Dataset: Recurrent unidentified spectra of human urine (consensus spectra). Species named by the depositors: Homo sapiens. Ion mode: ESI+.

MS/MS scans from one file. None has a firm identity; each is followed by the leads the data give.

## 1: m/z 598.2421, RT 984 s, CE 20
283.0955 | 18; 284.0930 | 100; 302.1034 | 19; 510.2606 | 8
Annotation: Tentative formulas, best first: C30H41KNO9+ (score 0.10, explains 60%).

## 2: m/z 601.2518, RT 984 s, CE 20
250.2048 | 2 [C15H26N2O+•]; 283.0950 | 2 [C15H16NaO4+]; 287.0879 | 13 [C11H15N2O7+]; 304.1733 | 2 [C12H27NNaO6+]; 315.1296 | 10;
348.3216 | 2; 441.1440 | 2 [C24H22N2NaO5+]; 557.2654 | 3; 583.2424 | 4 [C32H36N2NaO7+]; 601.2524 | 100 [precursor]
Annotation: Tentatively Benzoylecgonine, CN1C2CCC1C(C(=O)O)C(OC(=O)c1ccccc1)C2 (C16H19NO4, [2M+Na]+). This ion alone may not settle the call. Confidence 0.54.

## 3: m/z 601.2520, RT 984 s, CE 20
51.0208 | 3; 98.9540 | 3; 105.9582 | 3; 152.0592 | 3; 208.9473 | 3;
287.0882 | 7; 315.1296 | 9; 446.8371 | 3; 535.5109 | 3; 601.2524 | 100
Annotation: Tentative composition C32H38N2NaO8+. This ion alone may not settle the call.
